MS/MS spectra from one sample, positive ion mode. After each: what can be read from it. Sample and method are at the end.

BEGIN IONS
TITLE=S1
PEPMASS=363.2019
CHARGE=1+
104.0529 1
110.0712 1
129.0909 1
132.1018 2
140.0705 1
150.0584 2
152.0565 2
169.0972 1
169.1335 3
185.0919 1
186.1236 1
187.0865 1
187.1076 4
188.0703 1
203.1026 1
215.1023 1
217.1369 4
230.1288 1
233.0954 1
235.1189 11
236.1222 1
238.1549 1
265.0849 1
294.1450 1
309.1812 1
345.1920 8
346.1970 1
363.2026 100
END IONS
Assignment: Precursor loses H2O to 345.1920. Tentative formulas, best first: C18H27N4O4+ (72% of fragment height). The first would be C18H26N4O4 as [M+H]+. Under C18H27N4O4+: assigned ions: 345.1920 C18H25N4O3+, 309.1812 C16H25N2O4+, 294.1450 C14H20N3O4+, 238.1549 C12H20N3O2+, 235.1189 C11H15N4O2+, 230.1288 C13H16N3O+, 215.1023 C9H15N2O4+, 203.1026 C8H15N2O4+, 188.0703 C11H10NO2+, 187.1076 C8H15N2O3+, 187.0865 C11H11N2O+, 186.1236 C8H16N3O2+, 185.0919 C8H13N2O3+, 169.1335 C9H17N2O+, 169.0972 C8H13N2O2+, 140.0705 C7H10NO2+, 132.1018 C6H14NO2+, 129.0909 C7H13O2+, 110.0712 C5H8N3+. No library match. RT = 64 s

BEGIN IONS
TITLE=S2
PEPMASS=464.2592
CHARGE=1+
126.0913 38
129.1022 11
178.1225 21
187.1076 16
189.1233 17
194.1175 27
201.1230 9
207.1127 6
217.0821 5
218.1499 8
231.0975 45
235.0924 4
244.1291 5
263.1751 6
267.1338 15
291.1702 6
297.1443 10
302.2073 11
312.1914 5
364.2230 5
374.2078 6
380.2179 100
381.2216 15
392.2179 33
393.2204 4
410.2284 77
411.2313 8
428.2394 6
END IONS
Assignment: Precursor loses 3 H2O to 410.2284, C6H10O5 to 302.2073. Low-mass fragments fit 129.1022 C6H13N2O+, 126.0913 C7H12NO+. Tentative formulas, best first: C20H38N3O9+ (86% of fragment height). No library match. RT = 37 s

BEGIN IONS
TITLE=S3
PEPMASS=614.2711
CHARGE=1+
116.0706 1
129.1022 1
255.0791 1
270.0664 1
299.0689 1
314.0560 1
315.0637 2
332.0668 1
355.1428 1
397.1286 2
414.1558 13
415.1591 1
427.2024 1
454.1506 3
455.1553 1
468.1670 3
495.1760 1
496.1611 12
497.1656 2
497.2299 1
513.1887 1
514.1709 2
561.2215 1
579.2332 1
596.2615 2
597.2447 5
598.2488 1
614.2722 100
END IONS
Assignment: Precursor loses NH3 to 597.2447, H2O to 596.2615. Low-mass fragments fit 129.1022 C6H13N2O+, 116.0706 C5H10NO2+. Tentative formulas, best first: C31H40N3O10+ (92% of fragment height); C32H36N7O6+ (95% of fragment height). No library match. RT = 56 s

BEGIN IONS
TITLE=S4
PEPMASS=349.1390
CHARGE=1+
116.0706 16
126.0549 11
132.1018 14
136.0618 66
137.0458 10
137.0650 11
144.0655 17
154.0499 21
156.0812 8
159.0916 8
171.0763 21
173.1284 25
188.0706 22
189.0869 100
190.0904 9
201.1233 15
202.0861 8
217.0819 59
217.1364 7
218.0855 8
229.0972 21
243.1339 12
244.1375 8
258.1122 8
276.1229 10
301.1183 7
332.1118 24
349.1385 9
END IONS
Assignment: Ion C17H21N2O6+, likely [M+H]+ of C17H20N2O6; structure open. RT = 53 s.
Chance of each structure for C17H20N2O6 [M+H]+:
O=C(O)CCCC(NC(Cc1c[nH]c2ccccc12)C(=O)O)C(=O)O, p=26%
something else, p=74%
Peak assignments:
116.0706 C5H10NO2+
126.0549 C6H8NO2+
132.1018 C6H14NO2+
144.0655 C6H10NO3+
154.0499 C7H8NO3+ (loss of C10H13NO3)
156.0812 C11H10N+ (loss of C6H11NO6)
159.0916 C10H11N2+ (loss of C7H10O6)
171.0763 C7H11N2O3+ (loss of C10H10O3)
188.0706 C11H10NO2+ (loss of C6H11NO4)
189.0869 C7H13N2O4+ (loss of C10H8O2)
201.1233 C9H17N2O3+ (loss of C8H4O3)
202.0861 C12H12NO2+ (loss of C5H9NO4)
217.0819 C8H13N2O5+ (loss of C9H8O)
229.0972 C13H13N2O2+ (loss of C4H8O4)
258.1122 C15H16NO3+ (loss of C2H5NO3)
276.1229 C15H18NO4+ (loss of C2H3NO2)
301.1183 C16H17N2O4+ (loss of CH4O2)
332.1118 C17H18NO6+ (loss of NH3)
349.1385 C17H21N2O6+ (precursor)

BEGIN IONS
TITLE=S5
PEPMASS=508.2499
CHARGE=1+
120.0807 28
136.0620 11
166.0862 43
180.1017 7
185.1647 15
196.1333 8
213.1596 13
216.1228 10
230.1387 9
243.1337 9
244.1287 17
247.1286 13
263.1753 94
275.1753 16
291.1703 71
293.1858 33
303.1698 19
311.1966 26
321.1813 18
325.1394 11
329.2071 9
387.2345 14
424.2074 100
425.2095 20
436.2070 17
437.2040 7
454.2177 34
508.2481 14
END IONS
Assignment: Precursor loses 3 H2O to 454.2177. Low-mass fragments fit 136.0620 C5H6N5+, 120.0807 C8H10N+. Often a marker: 120.0807 (phenylalanine immonium); isomers are possible. Formula: undetermined. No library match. RT = 39 s

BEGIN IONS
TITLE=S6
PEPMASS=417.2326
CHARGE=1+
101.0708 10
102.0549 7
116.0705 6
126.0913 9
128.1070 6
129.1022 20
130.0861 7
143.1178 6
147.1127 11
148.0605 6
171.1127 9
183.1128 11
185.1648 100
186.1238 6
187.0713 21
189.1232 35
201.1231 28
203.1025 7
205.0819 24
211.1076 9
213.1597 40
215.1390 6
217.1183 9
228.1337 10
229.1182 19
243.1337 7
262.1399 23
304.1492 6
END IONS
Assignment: Best ion formula, uncertain: C18H33N4O7+. This scan alone may not settle the call. RT = 49 s.
Chance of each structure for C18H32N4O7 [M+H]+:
CCC(C)C(N)C(=O)NC(C(=O)NC(CC(=O)O)C(=O)NC(C)C(=O)O)C(C)C (in silico), p=8%
CC(C)CC(N)C(=O)NC(C(=O)NC(CC(=O)O)C(=O)NC(C)C(=O)O)C(C)C (in silico), p=4%
something else, p=88%
Peak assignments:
101.0708 C4H9N2O+
102.0549 C4H8NO2+
116.0705 C5H10NO2+
126.0913 C7H12NO+
128.1070 C7H14NO+
129.1022 C6H13N2O+
130.0861 C6H12NO2+
143.1178 C7H15N2O+
147.1127 C6H15N2O2+
148.0605 C5H10NO4+
171.1127 C8H15N2O2+
183.1128 C9H15N2O2+
185.1648 C10H21N2O+
186.1238 C8H16N3O2+
187.0713 C7H11N2O4+
189.1232 C8H17N2O3+
201.1231 C9H17N2O3+
203.1025 C8H15N2O4+
205.0819 C7H13N2O5+
211.1076 C10H15N2O3+
213.1597 C11H21N2O2+
215.1390 C10H19N2O3+
217.1183 C9H17N2O4+
228.1337 C10H18N3O3+ (loss of C8H15NO4)
229.1182 C10H17N2O4+ (loss of C8H16N2O3)
243.1337 C11H19N2O4+ (loss of C7H14N2O3)
262.1399 C10H20N3O5+ (loss of C8H13NO2)
304.1492 C12H22N3O6+ (loss of C6H11NO)

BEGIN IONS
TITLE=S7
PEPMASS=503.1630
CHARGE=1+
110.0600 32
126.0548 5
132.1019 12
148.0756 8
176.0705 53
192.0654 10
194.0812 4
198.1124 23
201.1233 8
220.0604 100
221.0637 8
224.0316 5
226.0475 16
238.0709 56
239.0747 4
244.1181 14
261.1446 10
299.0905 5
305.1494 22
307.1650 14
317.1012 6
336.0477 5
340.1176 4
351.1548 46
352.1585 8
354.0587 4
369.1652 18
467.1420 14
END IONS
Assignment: Ion C17H32N2O13P+, likely [M+H]+ of C17H31N2O13P; structure open. RT = 64 s.
Chance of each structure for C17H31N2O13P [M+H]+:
CC(C)CC(NC(=O)CCC(NCC(=O)C(O)C(O)C(O)COP(=O)(O)O)C(=O)O)C(=O)O (in silico), p=8%
CCC(C)C(NC(=O)CCC(NCC(=O)C(O)C(O)C(O)COP(=O)(O)O)C(=O)O)C(=O)O (in silico), p=4%
something else, p=88%
Peak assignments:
110.0600 C6H8NO+
126.0548 C6H8NO2+
132.1019 C6H14NO2+
148.0756 C9H10NO+
176.0705 C10H10NO2+
192.0654 C10H10NO3+
194.0812 C10H12NO3+
198.1124 C10H16NO3+
201.1233 C9H17N2O3+
220.0604 C11H10NO4+
224.0316 C6H11NO6P+
226.0475 C6H13NO6P+
238.0709 C11H12NO5+
244.1181 C11H18NO5+
261.1446 C11H21N2O5+
305.1494 C16H21N2O4+ (loss of CH11O9P)
307.1650 C16H23N2O4+ (loss of CH9O9P)
354.0587 C11H17NO10P+ (loss of C6H15NO3)
467.1420 C17H28N2O11P+ (loss of 2 H2O)

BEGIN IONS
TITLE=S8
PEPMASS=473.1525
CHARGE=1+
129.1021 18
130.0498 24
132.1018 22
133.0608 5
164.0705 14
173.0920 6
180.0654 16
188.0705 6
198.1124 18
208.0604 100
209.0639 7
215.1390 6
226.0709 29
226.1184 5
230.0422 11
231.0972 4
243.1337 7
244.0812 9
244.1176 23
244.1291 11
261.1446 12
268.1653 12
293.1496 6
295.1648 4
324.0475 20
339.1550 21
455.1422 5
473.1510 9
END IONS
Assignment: Low-mass fragments fit 173.0920 C7H13N2O3+, 132.1018 C6H14NO2+, 130.0498 C5H8NO3+, 129.1021 C6H13N2O+. Tentative formulas, best first: C18H25N4O11+ (100% of fragment height). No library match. RT = 65 s

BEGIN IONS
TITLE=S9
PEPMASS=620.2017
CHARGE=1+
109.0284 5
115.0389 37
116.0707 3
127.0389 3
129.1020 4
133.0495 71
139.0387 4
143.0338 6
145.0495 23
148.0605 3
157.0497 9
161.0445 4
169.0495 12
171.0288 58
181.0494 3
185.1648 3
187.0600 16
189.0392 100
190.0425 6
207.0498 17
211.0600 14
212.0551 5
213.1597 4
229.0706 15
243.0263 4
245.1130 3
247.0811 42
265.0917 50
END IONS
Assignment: Tentatively Ribocitrin, O=C(O)CCC(CC(=O)O)(OC1OC(CO)C(OC2OC(CO)C(O)C2OC2OC(CO)C(O)C2O)C1O)C(=O)O or a related isomer (C22H34O19, [M+NH4]+). RT = 43 s.
Chance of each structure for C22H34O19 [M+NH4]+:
Ribocitrin, O=C(O)CCC(CC(=O)O)(OC1OC(CO)C(OC2OC(CO)C(O)C2OC2OC(CO)C(O)C2O)C1O)C(=O)O, p=43%
O=C(O)CCC(CC(=O)O)(OC1OC(CO)C(OC2OC(CO)C(O)C2O)C1OC1OC(CO)C(O)C1O)C(=O)O, p=11%
something else, p=46%
Peak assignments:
109.0284 C6H5O2+
115.0389 C5H7O3+
133.0495 C5H9O4+
143.0338 C6H7O4+
145.0495 C6H9O4+
157.0497 C7H9O4+
169.0495 C8H9O4+
171.0288 C7H7O5+
187.0600 C8H11O5+
189.0392 C7H9O6+
207.0498 C7H11O7+
211.0600 C10H11O5+
212.0551 C9H10NO5+
229.0706 C10H13O6+
247.0811 C10H15O7+
265.0917 C10H17O8+

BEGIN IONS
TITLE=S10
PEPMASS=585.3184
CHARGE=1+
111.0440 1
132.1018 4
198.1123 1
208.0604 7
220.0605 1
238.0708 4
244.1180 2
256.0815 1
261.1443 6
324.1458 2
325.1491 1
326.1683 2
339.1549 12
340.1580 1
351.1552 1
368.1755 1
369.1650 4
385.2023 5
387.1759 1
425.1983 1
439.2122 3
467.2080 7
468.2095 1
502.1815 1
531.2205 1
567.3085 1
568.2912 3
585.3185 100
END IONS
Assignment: Precursor loses NH3 to 568.2912, H2O to 567.3085. Low-mass fragments fit 132.1018 C6H14NO2+, 111.0440 C6H7O2+. Formula: undetermined. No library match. RT = 61 s

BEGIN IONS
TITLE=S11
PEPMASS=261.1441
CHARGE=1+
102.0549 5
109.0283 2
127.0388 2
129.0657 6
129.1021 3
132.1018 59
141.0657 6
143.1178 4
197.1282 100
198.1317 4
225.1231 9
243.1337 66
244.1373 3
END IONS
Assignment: Tentatively Glu-Leu, CC(C)CC(NC(=O)C(N)CCC(=O)O)C(=O)O or a related isomer (C11H20N2O5, [M+H]+). Class: Carboxylic acids and derivatives. RT = 41 s.
Chance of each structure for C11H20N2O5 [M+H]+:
Glu-Leu, CC(C)CC(NC(=O)C(N)CCC(=O)O)C(=O)O, p=34%
glutamylisoleucine, CCC(C)C(NC(=O)C(N)CCC(=O)O)C(=O)O, p=5%
something else, p=61%
Peak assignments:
102.0549 C4H8NO2+ (loss of C7H13NO3)
129.0657 C5H9N2O2+ (loss of C6H12O3)
132.1018 C6H14NO2+ (loss of C5H7NO3)
141.0657 C6H9N2O2+ (loss of C5H12O3)
197.1282 C10H17N2O2+ (loss of CH2O2 + H2O)
225.1231 C11H17N2O3+ (loss of 2 H2O)
243.1337 C11H19N2O4+ (loss of H2O)

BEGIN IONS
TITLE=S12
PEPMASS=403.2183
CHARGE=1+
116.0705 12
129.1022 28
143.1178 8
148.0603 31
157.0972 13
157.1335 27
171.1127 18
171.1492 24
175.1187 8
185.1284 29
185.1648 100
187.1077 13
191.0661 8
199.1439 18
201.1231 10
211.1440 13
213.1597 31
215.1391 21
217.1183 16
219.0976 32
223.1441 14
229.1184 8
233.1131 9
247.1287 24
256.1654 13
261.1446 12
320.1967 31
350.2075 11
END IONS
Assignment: Best ion formula, uncertain: C17H31N4O7+. Another ion of the same compound would help confirm this. RT = 39 s.
Peak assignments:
116.0705 C5H10NO2+
129.1022 C6H13N2O+
143.1178 C7H15N2O+
148.0603 C5H10NO4+
157.0972 C7H13N2O2+
157.1335 C8H17N2O+
171.1127 C8H15N2O2+
171.1492 C9H19N2O+
175.1187 C6H15N4O2+
185.1284 C9H17N2O2+
185.1648 C10H21N2O+
187.1077 C8H15N2O3+
191.0661 C6H11N2O5+
199.1439 C10H19N2O2+
201.1231 C9H17N2O3+
211.1440 C11H19N2O2+ (loss of C6H12N2O5)
213.1597 C11H21N2O2+ (loss of C6H10N2O5)
215.1391 C10H19N2O3+ (loss of C7H12N2O4)
217.1183 C9H17N2O4+ (loss of C8H14N2O3)
219.0976 C8H15N2O5+ (loss of C9H16N2O2)
223.1441 C12H19N2O2+ (loss of C5H12N2O5)
229.1184 C10H17N2O4+ (loss of C7H14N2O3)
233.1131 C9H17N2O5+ (loss of C8H14N2O2)
247.1287 C10H19N2O5+ (loss of C7H12N2O2)
256.1654 C12H22N3O3+ (loss of C5H9NO4)
261.1446 C11H21N2O5+ (loss of C6H10N2O2)

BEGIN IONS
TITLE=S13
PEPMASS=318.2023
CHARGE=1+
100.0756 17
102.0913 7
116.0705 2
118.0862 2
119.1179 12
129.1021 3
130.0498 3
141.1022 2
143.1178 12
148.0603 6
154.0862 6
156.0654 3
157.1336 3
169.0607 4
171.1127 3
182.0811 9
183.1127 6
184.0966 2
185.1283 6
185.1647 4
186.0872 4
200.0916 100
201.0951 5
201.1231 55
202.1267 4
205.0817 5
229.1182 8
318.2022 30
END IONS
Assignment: Ion C14H28N3O5+, likely [M+H]+ of C14H27N3O5; structure open. RT = 37 s.
Chance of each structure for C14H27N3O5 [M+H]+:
NCCCCCN(O)C(=O)CCC(=O)NCCCCC(=O)O (in silico), p=13%
CC(C)C(NC(=O)CCC(=O)N(O)CCCCCN)C(=O)O (in silico), p=3%
something else, p=84%
Peak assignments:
100.0756 C5H10NO+
102.0913 C5H12NO+
119.1179 C5H15N2O+ (loss of C9H13NO4)
143.1178 C7H15N2O+ (loss of C7H13NO4)
148.0603 C5H10NO4+ (loss of C9H18N2O)
154.0862 C8H12NO2+ (loss of C6H16N2O3)
169.0607 C7H9N2O3+ (loss of C7H19NO2)
183.1127 C9H15N2O2+ (loss of C5H13NO3)
185.1283 C9H17N2O2+ (loss of C5H11NO3)
185.1647 C10H21N2O+ (loss of C4H7NO4)
200.0916 C9H14NO4+ (loss of C5H14N2O)
201.1231 C9H17N2O3+ (loss of C5H11NO2)
205.0817 C7H13N2O5+ (loss of C7H15N)
229.1182 C10H17N2O4+ (loss of C4H11NO)
318.2022 C14H28N3O5+ (precursor)

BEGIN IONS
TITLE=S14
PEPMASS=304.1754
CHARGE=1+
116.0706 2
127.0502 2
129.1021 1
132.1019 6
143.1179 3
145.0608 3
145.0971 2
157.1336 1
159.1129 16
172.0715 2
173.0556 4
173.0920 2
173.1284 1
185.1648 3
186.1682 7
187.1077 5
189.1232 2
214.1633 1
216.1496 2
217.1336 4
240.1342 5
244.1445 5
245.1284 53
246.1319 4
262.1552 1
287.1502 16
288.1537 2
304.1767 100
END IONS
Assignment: Tentatively N=C(N)NCCCC1NC(=O)C(Cc2ccccc2)NC1=O or a related isomer (C15H21N5O2, [M+H]+). RT = 52 s.
Chance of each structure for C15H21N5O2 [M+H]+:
N=C(N)NCCCC1NC(=O)C(Cc2ccccc2)NC1=O, p=60%
something else, p=40%
Peak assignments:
116.0706 C5H10NO2+ (loss of C10H12N4)
127.0502 C5H7N2O2+ (loss of C10H15N3)
132.1019 C6H14NO2+ (loss of C9H8N4)
143.1179 C7H15N2O+ (loss of C8H7N3O)
159.1129 C7H15N2O2+ (loss of C8H7N3)
217.1336 C13H17N2O+ (loss of C2H5N3O)
244.1445 C14H18N3O+ (loss of CH4N2O)
245.1284 C14H17N2O2+ (loss of CH5N3)
287.1502 C15H19N4O2+ (loss of NH3)
304.1767 C15H22N5O2+ (precursor)

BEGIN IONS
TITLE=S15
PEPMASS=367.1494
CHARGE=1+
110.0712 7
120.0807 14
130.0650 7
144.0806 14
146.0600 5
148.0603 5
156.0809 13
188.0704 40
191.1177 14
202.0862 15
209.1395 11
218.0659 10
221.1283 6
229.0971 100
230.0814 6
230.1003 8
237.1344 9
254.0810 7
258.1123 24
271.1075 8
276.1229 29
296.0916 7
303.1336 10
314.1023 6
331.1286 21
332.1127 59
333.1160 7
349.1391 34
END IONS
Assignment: [M+H]+ of C17H22N2O7; probably 1-beta-D-Glucopyranosyl-L-tryptophan, NC(Cc1cn(C2OC(CO)C(O)C(O)C2O)c2ccccc12)C(=O)O or a near isomer. RT = 56 s.
Chance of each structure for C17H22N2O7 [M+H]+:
Tryptophan 2-C-mannoside, NC(Cc1c(C2OC(CO)C(O)C(O)C2O)[nH]c2ccccc12)C(=O)O, p=30%
1-beta-D-Glucopyranosyl-L-tryptophan, NC(Cc1cn(C2OC(CO)C(O)C(O)C2O)c2ccccc12)C(=O)O, p=22%
O=C(O)C1Cc2c([nH]c3ccccc23)C(C(O)C(O)C(O)C(O)CO)N1, p=3%
something else, p=45%
Peak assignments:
120.0807 C8H10N+
130.0650 C9H8N+
144.0806 C10H10N+
146.0600 C9H8NO+
148.0603 C5H10NO4+
156.0809 C11H10N+
188.0704 C11H10NO2+ (loss of C6H13NO5)
191.1177 C11H15N2O+ (loss of C6H8O6)
202.0862 C12H12NO2+ (loss of C5H11NO5)
218.0659 C8H12NO6+ (loss of C9H11NO)
221.1283 C12H17N2O2+ (loss of C5H6O5)
229.0971 C13H13N2O2+ (loss of C4H10O5)
230.0814 C13H12NO3+ (loss of C4H11NO4)
254.0810 C15H12NO3+ (loss of C2H11NO4)
258.1123 C15H16NO3+ (loss of C2H7NO4)
271.1075 C15H15N2O3+ (loss of C2H8O4)
276.1229 C15H18NO4+ (loss of C2H5NO3)
296.0916 C17H14NO4+ (loss of H9NO3)
303.1336 C16H19N2O4+ (loss of CH2O2 + H2O)
314.1023 C17H16NO5+ (loss of 2 H2O + NH3)
331.1286 C17H19N2O5+ (loss of 2 H2O)
332.1127 C17H18NO6+ (loss of H2O + NH3)
349.1391 C17H21N2O6+ (loss of H2O)

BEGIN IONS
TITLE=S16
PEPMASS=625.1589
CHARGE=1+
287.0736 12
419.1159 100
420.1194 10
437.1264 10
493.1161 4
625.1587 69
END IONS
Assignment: Ion C22H34NaO19+, likely [M+Na]+ of C22H34O19; structure open. RT = 37 s.
Chance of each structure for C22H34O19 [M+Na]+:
Ribocitrin, O=C(O)CCC(CC(=O)O)(OC1OC(CO)C(OC2OC(CO)C(O)C2OC2OC(CO)C(O)C2O)C1O)C(=O)O, p=46%
O=C(O)CCC(CC(=O)O)(OC1OC(CO)C(OC2OC(CO)C(O)C2O)C1OC1OC(CO)C(O)C1O)C(=O)O, p=18%
something else, p=36%
Peak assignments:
287.0736 C10H16NaO8+
419.1159 C15H24NaO12+
437.1264 C15H26NaO13+ (loss of C7H8O6)
493.1161 C17H26NaO15+ (loss of C5H8O4)
625.1587 C22H34NaO19+ (precursor)

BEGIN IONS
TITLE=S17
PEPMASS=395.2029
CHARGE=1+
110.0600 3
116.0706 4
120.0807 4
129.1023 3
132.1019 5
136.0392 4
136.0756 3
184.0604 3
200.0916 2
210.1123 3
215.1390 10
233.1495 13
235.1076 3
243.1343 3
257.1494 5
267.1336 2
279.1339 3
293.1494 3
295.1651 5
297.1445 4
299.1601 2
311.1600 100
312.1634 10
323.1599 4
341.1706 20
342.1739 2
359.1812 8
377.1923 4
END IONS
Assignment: Ion C16H31N2O9+, likely [M+H]+ of C16H30N2O9; structure open. RT = 37 s.
Peak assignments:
120.0807 C8H10N+
132.1019 C6H14NO2+
136.0392 C7H6NO2+
215.1390 C10H19N2O3+ (loss of C6H12O6)
233.1495 C10H21N2O4+ (loss of C6H10O5)
257.1494 C12H21N2O4+ (loss of C4H10O5)
295.1651 C15H23N2O4+ (loss of CH8O5)
297.1445 C14H21N2O5+ (loss of C2H10O4)
311.1600 C15H23N2O5+ (loss of CH8O4)
341.1706 C16H25N2O6+ (loss of 3 H2O)
359.1812 C16H27N2O7+ (loss of 2 H2O)
377.1923 C16H29N2O8+ (loss of H2O)

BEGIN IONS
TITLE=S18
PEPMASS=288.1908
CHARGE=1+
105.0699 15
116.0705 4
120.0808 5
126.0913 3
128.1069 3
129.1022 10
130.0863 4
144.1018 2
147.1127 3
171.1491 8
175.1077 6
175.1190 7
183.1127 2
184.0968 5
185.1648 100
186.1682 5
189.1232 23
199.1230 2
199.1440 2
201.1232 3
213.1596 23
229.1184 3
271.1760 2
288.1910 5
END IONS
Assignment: Best ion formula, uncertain: C13H26N3O4+. RT = 38 s.
Peak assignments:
105.0699 C8H9+ (loss of C5H17N3O4)
120.0808 C8H10N+ (loss of C5H16N2O4)
129.1022 C6H13N2O+ (loss of C7H13NO3)
130.0863 C6H12NO2+ (loss of C7H14N2O2)
171.1491 C9H19N2O+ (loss of C4H7NO3)
175.1077 C7H15N2O3+ (loss of C6H11NO)
184.0968 C9H14NO3+ (loss of C4H12N2O)
185.1648 C10H21N2O+ (loss of C3H5NO3)
189.1232 C8H17N2O3+ (loss of C5H9NO)
213.1596 C11H21N2O2+ (loss of C2H5NO2)
288.1910 C13H26N3O4+ (precursor)

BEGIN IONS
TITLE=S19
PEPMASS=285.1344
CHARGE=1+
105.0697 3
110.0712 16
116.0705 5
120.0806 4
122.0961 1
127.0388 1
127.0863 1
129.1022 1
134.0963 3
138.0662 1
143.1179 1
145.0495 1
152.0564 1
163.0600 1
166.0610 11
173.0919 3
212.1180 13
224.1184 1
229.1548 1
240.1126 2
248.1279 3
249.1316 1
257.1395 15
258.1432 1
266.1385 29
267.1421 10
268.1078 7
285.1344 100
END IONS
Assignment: Best ion formula, uncertain: C15H17N4O2+. RT = 54 s.
Chance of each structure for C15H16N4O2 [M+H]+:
CYCLO(-HIS-PHE), O=C1NC(Cc2cnc[nH]2)C(=O)NC1Cc1ccccc1, p=34%
something else, p=66%
Peak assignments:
105.0697 C8H9+ (loss of C7H8N4O2)
110.0712 C5H8N3+ (loss of C10H9NO2)
116.0705 C5H10NO2+ (loss of C10H7N3)
120.0806 C8H10N+ (loss of C7H7N3O2)
134.0963 C9H12N+ (loss of C6H5N3O2)
166.0610 C7H8N3O2+ (loss of C8H9N)
212.1180 C13H14N3+ (loss of C2H3NO2)
240.1126 C14H14N3O+ (loss of CH3NO)
257.1395 C14H17N4O+ (loss of CO)
268.1078 C15H14N3O2+ (loss of NH3)
285.1344 C15H17N4O2+ (precursor)

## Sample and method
Mass spectrometer: Q Exactive
Study design: Culture extracts of about 100 Streptomyces strains grown on ISP-2 agar medium were profiled by untargeted LC-MS/MS to expand public MS/MS data on actinomycete natural products. The design is a survey of many strains, with no treatment comparison.
This injection: run type: pooled QC; method: C18 reversed phase, positive mode DDA, Q Exactive
Project: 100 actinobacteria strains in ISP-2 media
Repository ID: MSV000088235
